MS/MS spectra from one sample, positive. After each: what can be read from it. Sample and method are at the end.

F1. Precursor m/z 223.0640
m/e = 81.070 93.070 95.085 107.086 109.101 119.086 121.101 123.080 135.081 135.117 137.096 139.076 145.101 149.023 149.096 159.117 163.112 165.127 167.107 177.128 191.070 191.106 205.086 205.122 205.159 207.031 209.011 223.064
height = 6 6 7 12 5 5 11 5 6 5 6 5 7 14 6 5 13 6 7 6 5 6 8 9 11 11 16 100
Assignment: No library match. No formula scored well. Fragments with one fitting formula: 135.081 C9H11O+, 119.086 C9H11+, 107.086 C8H11+, 95.085 C7H11+, 93.070 C7H9+, 81.070 C6H9+. RT 8.2 min.

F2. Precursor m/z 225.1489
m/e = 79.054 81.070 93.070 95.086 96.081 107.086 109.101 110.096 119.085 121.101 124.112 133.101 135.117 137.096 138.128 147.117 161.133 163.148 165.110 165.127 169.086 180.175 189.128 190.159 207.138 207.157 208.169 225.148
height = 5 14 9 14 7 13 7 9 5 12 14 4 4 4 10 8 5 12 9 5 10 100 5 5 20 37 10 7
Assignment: Ion C13H21O3+, likely [M+H]+ of C13H20O3; structure open. Much of the strong signal is not assigned to this ion. RT 8.2 min.

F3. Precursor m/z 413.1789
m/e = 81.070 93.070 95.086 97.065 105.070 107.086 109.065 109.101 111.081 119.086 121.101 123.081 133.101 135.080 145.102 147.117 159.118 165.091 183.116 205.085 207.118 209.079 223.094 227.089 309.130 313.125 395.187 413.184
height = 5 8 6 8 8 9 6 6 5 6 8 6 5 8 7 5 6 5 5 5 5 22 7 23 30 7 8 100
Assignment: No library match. No formula scored well. Fragments with one fitting formula: 147.117 C11H15+, 145.102 C11H13+, 135.080 C9H11O+, 133.101 C10H13+, 123.081 C8H11O+, 121.101 C9H13+, 119.086 C9H11+, 111.081 C7H11O+, 109.101 C8H13+, 109.065 C7H9O+, 107.086 C8H11+, 105.070 C8H9+, 97.065 C6H9O+, 95.086 C7H11+, 93.070 C7H9+, 81.070 C6H9+. RT 8.3 min.

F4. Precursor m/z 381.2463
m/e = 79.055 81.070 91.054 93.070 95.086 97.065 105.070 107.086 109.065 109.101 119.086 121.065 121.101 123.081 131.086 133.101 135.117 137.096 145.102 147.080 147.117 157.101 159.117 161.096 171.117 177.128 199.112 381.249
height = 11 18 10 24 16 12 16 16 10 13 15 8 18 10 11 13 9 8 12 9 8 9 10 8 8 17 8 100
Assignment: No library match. Formula candidates: C22H37O3S+ (score 0.58, explains 100%). Assuming C22H37O3S+: assigned ions: 199.112 C14H15O+, 177.128 C12H17O+, 171.117 C13H15+, 161.096 C11H13O+, 159.117 C12H15+, 157.101 C12H13+, 147.117 C11H15+, 147.080 C10H11O+, 145.102 C11H13+, 137.096 C9H13O+, 135.117 C10H15+, 133.101 C10H13+, 131.086 C10H11+, 123.081 C8H11O+, 121.101 C9H13+, 121.065 C8H9O+, 119.086 C9H11+, 109.101 C8H13+, 109.065 C7H9O+, 107.086 C8H11+, 105.070 C8H9+, 97.065 C6H9O+, 95.086 C7H11+, 93.070 C7H9+, 91.054 C7H7+, 81.070 C6H9+, 79.055 C6H7+. RT 8.3 min.

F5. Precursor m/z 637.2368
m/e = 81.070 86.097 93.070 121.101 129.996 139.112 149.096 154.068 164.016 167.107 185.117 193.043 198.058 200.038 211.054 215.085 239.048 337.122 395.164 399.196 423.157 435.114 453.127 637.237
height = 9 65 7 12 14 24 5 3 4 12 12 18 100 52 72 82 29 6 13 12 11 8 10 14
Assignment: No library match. No formula scored well. Fragments with one fitting formula: 167.107 C10H15O2+, 149.096 C10H13O+, 139.112 C9H15O+, 121.101 C9H13+, 93.070 C7H9+, 86.097 C5H12N+, 81.070 C6H9+. Often a marker: 86.097 (leucine or isoleucine immonium); isomers are possible. RT 8.3 min.

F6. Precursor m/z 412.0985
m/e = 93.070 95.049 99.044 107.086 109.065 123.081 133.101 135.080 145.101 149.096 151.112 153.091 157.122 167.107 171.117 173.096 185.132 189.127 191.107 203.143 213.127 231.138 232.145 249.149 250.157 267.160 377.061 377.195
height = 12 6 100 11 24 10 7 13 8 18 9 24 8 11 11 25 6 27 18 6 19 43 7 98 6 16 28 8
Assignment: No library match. No formula scored well. Precursor loses H2O + NH3 to 377.061. Fragments with one fitting formula: 171.117 C13H15+, 167.107 C10H15O2+, 157.122 C9H17O2+, 153.091 C9H13O2+, 151.112 C10H15O+, 149.096 C10H13O+, 145.101 C11H13+, 135.080 C9H11O+, 133.101 C10H13+, 123.081 C8H11O+, 109.065 C7H9O+, 107.086 C8H11+, 99.044 C5H7O2+, 95.049 C6H7O+, 93.070 C7H9+. RT 8.4 min.

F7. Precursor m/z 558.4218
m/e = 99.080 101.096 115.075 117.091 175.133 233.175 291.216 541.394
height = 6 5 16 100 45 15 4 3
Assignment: Tentatively PPG (9), CC(O)COC(C)COC(C)COC(C)COC(C)COC(C)COC(C)COC(C)COC(C)CO (C27H56O10, [M+NH4]+). Likely class: Organooxygen compounds. RT 8.4 min.
Assigned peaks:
233.175 C12H25O4+
175.133 C9H19O3+
117.091 C6H13O2+
115.075 C6H11O2+
101.096 C6H13O+
99.080 C6H11O+
Possible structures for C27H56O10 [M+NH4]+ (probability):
PPG (9), CC(O)COC(C)COC(C)COC(C)COC(C)COC(C)COC(C)COC(C)COC(C)CO: 0.67
something else: 0.33

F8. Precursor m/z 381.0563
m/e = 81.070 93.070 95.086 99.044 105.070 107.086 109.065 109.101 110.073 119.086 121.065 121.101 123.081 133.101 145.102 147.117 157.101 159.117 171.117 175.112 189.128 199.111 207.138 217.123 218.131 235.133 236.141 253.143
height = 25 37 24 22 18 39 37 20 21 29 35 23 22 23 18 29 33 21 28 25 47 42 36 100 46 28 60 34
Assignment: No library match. No formula scored well. Fragments with one fitting formula: 171.117 C13H15+, 159.117 C12H15+, 157.101 C12H13+, 147.117 C11H15+, 145.102 C11H13+, 133.101 C10H13+, 123.081 C8H11O+, 121.101 C9H13+, 121.065 C8H9O+, 119.086 C9H11+, 109.101 C8H13+, 109.065 C7H9O+, 107.086 C8H11+, 105.070 C8H9+, 99.044 C5H7O2+, 95.086 C7H11+, 93.070 C7H9+, 81.070 C6H9+. RT 8.4 min.

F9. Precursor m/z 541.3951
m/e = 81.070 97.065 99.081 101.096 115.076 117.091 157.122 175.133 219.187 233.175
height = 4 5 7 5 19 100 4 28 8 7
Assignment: Tentatively PPG (9), CC(O)COC(C)COC(C)COC(C)COC(C)COC(C)COC(C)COC(C)COC(C)CO (C27H56O10, [M+H]+). Likely class: Organooxygen compounds. RT 8.5 min.
Assigned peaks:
233.175 C12H25O4+
175.133 C9H19O3+
117.091 C6H13O2+
115.076 C6H11O2+
101.096 C6H13O+
99.081 C6H11O+
97.065 C6H9O+
Possible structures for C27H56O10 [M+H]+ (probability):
PPG (9), CC(O)COC(C)COC(C)COC(C)COC(C)COC(C)COC(C)COC(C)COC(C)CO: 0.67
something else: 0.33

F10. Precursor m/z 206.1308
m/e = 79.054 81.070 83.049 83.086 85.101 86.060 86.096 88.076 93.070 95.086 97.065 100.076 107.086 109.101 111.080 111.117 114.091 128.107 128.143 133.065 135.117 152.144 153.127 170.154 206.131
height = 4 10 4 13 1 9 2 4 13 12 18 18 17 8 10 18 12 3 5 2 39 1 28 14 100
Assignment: Tentative composition C10H21ClNO+. RT 8.6 min.
Assigned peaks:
206.131 precursor
170.154 C10H20NO+ loss of HCl
128.143 C8H18N+ loss of C2H3ClO
128.107 C7H14NO+ loss of C3H7Cl
114.091 C6H12NO+ loss of C4H9Cl
111.117 C8H15+ loss of C2H6ClNO
111.080 C7H11O+ loss of C3H10ClN
109.101 C8H13+ loss of C2H8ClNO
107.086 C8H11+ loss of C2H10ClNO
100.076 C5H10NO+
97.065 C6H9O+
95.086 C7H11+
93.070 C7H9+
88.076 C4H10NO+
86.096 C5H12N+
86.060 C4H8NO+
83.086 C6H11+
83.049 C5H7O+
81.070 C6H9+
79.054 C6H7+

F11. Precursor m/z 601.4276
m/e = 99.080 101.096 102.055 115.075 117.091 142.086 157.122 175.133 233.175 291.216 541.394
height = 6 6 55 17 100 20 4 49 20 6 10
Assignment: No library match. No formula scored well. Fragments with one fitting formula: 142.086 C7H12NO2+, 117.091 C6H13O2+, 115.075 C6H11O2+, 102.055 C4H8NO2+, 101.096 C6H13O+, 99.080 C6H11O+. RT 8.6 min.

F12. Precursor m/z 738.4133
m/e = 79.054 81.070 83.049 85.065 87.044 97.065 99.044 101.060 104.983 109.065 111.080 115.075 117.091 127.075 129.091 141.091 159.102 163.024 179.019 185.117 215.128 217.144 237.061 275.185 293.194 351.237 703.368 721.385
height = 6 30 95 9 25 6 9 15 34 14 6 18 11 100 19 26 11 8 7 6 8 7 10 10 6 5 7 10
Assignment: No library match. No formula scored well. Fragments with one fitting formula: 159.102 C8H15O3+, 141.091 C8H13O2+, 129.091 C7H13O2+, 127.075 C7H11O2+, 117.091 C6H13O2+, 115.075 C6H11O2+, 111.080 C7H11O+, 109.065 C7H9O+, 101.060 C5H9O2+, 99.044 C5H7O2+, 97.065 C6H9O+, 87.044 C4H7O2+, 85.065 C5H9O+, 83.049 C5H7O+, 81.070 C6H9+, 79.054 C6H7+. RT 8.6 min.

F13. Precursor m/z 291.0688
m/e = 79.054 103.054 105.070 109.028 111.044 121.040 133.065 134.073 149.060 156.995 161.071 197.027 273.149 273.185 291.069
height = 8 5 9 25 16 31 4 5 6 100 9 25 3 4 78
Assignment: Tentatively 4-((4-(Allyloxy)phenyl)sulfonyl)phenol, C=CCOc1ccc(S(=O)(=O)c2ccc(O)cc2)cc1 or a related isomer (C15H14O4S, [M+H]+). RT 8.6 min.
Assigned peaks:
291.069 precursor
197.027 C9H9O3S+ loss of C6H6O
156.995 C6H5O3S+
149.060 C9H9O2+
111.044 C6H7O2+
109.028 C6H5O2+
105.070 C8H9+
103.054 C8H7+
79.054 C6H7+
Possible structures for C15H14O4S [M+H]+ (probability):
4-((4-(Allyloxy)phenyl)sulfonyl)phenol, C=CCOc1ccc(S(=O)(=O)c2ccc(O)cc2)cc1: 0.18
4-(4-hydroxyphenyl)sulfonyl-2-prop-2-enylphenol, C=CCc1cc(S(=O)(=O)c2ccc(O)cc2)ccc1O: 0.10
something else: 0.72

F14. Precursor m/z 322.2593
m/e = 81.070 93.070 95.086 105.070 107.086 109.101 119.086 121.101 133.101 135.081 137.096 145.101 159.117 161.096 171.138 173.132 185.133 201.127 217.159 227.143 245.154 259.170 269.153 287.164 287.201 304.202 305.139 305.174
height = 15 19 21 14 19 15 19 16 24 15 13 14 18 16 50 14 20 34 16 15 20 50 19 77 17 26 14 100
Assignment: Composition C16H36NO5+; not identified further. Much of the strong signal is not assigned to this ion. RT 8.7 min.

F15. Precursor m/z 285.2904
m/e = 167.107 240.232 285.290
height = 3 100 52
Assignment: [M+H]+ of C17H36N2O; probably N-[3-(Dimethylamino)propyl]dodecanamide, CCCCCCCCCCCC(=O)NCCCN(C)C or a near isomer. Likely class: Fatty Acyls. RT 8.7 min.
Assigned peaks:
285.290 precursor
240.232 C15H30NO+ loss of C2H7N
Possible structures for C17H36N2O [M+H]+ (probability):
N-[3-(Dimethylamino)propyl]dodecanamide, CCCCCCCCCCCC(=O)NCCCN(C)C: 0.88
something else: 0.12

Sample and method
Source given for the study: environmental samples
Mass spectrometer: Q Exactive
Preparation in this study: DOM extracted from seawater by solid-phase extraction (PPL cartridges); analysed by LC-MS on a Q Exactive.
Study design: Non-targeted metabolomics of dissolved organic matter extracted from coral reef seawater in Curacao. The runs are environmental samples with blanks and a pooled QC, and no experimental groups are defined.
Run details: extract: solid-phase extraction (PPL); material: coral reef seawater dissolved organic matter; setting: coral reef; method: Q Exactive LC-MS
Dataset: DOM - Curacao Coral Reef
